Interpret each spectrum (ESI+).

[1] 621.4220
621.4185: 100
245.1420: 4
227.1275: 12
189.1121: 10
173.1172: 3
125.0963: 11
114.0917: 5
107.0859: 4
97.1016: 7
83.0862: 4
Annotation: Ranked ion formulas (unconfirmed): C33H57N4O7+, score 0.16. Low-mass fragments fit 125.0963 C8H13O+, 114.0917 C6H12NO+, 107.0859 C8H11+, 97.1016 C7H13+, 83.0862 C6H11+. Retention 275 s.

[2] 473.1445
281.1019: 21 = C14H17O6+
237.0756: 25 = C12H13O5+
193.0496: 93 = C10H9O4+
149.0234: 100 = C8H5O3+
141.1274: 13 = C9H17O+
133.0861: 26
125.0962: 14 = C8H13O+
123.1170: 25 = C9H15+
114.0917: 21
89.0603: 56 = C4H9O2+
Annotation: Ion C24H25O10+, likely [M+H]+ of C24H24O10; structure open. This scan alone may not settle the call. Retention 274 s.
Ranked candidates for C24H24O10 [M+H]+: 0.31 O=C1OCCOCCOC(=O)c2ccccc2C(=O)OCCOCCOC(=O)c2ccccc21; 0.07 O=C1OCCOCCOC(=O)c2ccc(cc2)C(=O)OCCOCCOC(=O)c2ccc1cc2; 0.62 not listed

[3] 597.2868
597.2867: 100 = precursor
437.2141: 6 = C21H34NaO8+
423.1987: 11 = C20H32NaO8+
409.1827: 16 = C19H30NaO8+
227.1276: 8 = C12H19O4+
213.1120: 5 = C11H17O4+
211.0941: 15 = C9H16NaO4+
197.0784: 9 = C8H14NaO4+
189.1120: 5 = C9H17O4+
125.0962: 6 = C8H13O+
Annotation: Ion formula probably C28H46NaO12+. Retention 275 s.

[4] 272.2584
272.2583: 100 = precursor
254.2475: 3 = C16H32NO+ (loss of H2O)
105.0749: 1
104.0710: 21 = C4H10NO2+
95.0859: 1 = C7H11+
85.1017: 1 = C6H13+
81.0704: 1 = C6H9+
Annotation: Likely 2-(Dodecyldimethylammonio)acetate, CCCCCCCCCCCC[N+](C)(C)CC(=O)[O-] or a close isomer (C16H33NO2, [M+H]+). Class: Carboxylic acids and derivatives. Retention 273 s.
Ranked candidates for C16H33NO2 [M+H]+: 0.76 2-(Dodecyldimethylammonio)acetate, CCCCCCCCCCCC[N+](C)(C)CC(=O)[O-]; 0.24 not listed

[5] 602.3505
414.2484: 29 = C21H36NO7+
227.1276: 59 = C12H19O4+
189.1121: 26 = C9H17O4+
171.1401: 33
170.1175: 100 = C9H16NO2+
153.0910: 19 = C9H13O2+
135.0805: 15 = C9H11O+
125.0962: 38 = C8H13O+
107.0859: 20 = C8H11+
97.1016: 22 = C7H13+
Annotation: Ion formula probably C30H52NO11+. Retention 275 s.

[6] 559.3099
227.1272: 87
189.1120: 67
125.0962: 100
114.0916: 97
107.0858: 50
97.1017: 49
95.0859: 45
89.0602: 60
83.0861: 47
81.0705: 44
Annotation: Low-mass fragments fit 114.0916 C6H12NO+, 107.0858 C8H11+, 97.1017 C7H13+, 95.0859 C7H11+, 89.0602 C4H9O2+, 83.0861 C6H11+, 81.0705 C6H9+. Possible markers: 89.0602 (polyethylene glycol unit). Retention 273 s.

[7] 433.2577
433.2577: 100 = precursor
227.1273: 10 = C12H19O4+
139.0502: 16
125.0962: 12 = C8H13O+
114.0915: 15
109.1016: 8 = C8H13+
107.0858: 8 = C8H11+
97.1016: 7 = C7H13+
95.0861: 11 = C7H11+
81.0705: 11 = C6H9+
Annotation: Ion formula probably C25H37O6+. Another ion of the same compound would help confirm this. Retention 273 s.

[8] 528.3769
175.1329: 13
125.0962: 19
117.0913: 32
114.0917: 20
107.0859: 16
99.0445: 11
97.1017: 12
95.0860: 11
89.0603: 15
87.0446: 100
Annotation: Low-mass fragments fit 117.0913 C6H13O2+, 114.0917 C6H12NO+, 107.0859 C8H11+, 99.0445 C5H7O2+, 97.1017 C7H13+, 95.0860 C7H11+, 89.0603 C4H9O2+, 87.0446 C4H7O2+. Retention 277 s.

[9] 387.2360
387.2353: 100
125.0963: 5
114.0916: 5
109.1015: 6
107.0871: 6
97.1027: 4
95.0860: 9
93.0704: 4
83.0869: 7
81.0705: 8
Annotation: Low-mass fragments fit 125.0963 C8H13O+, 114.0916 C6H12NO+, 109.1015 C8H13+, 95.0860 C7H11+, 93.0704 C7H9+, 81.0705 C6H9+. Retention 273 s.

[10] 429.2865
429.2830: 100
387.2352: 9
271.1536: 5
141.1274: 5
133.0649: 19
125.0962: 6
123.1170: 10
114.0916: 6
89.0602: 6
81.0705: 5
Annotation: Low-mass fragments fit 123.1170 C9H15+, 114.0916 C6H12NO+, 89.0602 C4H9O2+, 81.0705 C6H9+. Possible markers: 89.0602 (polyethylene glycol unit). Retention 274 s.

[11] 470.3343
172.1413: 12
171.1380: 100 = C10H19O2+
141.1273: 8 = C9H17O+
133.0860: 7
123.1170: 14 = C9H15+
114.0916: 4
89.0602: 10 = C4H9O2+
81.0705: 4 = C6H9+
Annotation: Tentatively CCCCCCCC(=O)OCCOCCOCCOCCOCCOCCOCCO (C22H44O9, [M+NH4]+). Class: Fatty Acyls. Retention 275 s.
Ranked candidates for C22H44O9 [M+NH4]+: 0.68 CCCCCCCC(=O)OCCOCCOCCOCCOCCOCCOCCO; 0.32 not listed

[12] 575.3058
401.2170: 18 = C20H33O8+
387.2009: 27 = C19H31O8+
227.1277: 100 = C12H19O4+
213.1121: 45 = C11H17O4+
189.1121: 42 = C9H17O4+
175.0965: 24 = C8H15O4+
143.0703: 19 = C7H11O3+
125.0963: 44 = C8H13O+
97.1016: 28 = C7H13+
83.0861: 28 = C6H11+
Annotation: Ion formula probably C28H47O12+. Retention 276 s.

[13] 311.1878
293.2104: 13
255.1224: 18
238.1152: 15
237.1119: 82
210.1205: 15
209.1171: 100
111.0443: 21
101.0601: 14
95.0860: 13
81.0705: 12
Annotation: Low-mass fragments fit 111.0443 C6H7O2+, 101.0601 C5H9O2+, 95.0860 C7H11+, 81.0705 C6H9+. Retention 276 s.

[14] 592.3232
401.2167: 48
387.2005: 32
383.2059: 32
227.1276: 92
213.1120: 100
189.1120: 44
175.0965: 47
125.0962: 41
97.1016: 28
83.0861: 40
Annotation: Low-mass fragments fit 97.1016 C7H13+, 83.0861 C6H11+. Retention 273 s.

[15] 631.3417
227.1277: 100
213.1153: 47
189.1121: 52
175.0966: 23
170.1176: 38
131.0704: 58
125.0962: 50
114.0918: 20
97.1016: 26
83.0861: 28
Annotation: Low-mass fragments fit 114.0918 C6H12NO+, 97.1016 C7H13+, 83.0861 C6H11+. Retention 274 s.

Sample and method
Source given for the study: environmental samples
Acquired on: Q Exactive
Study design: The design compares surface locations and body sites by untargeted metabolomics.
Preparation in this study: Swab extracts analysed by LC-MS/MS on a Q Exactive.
Material: car surface swab
Title: MS Human habitat Group 3
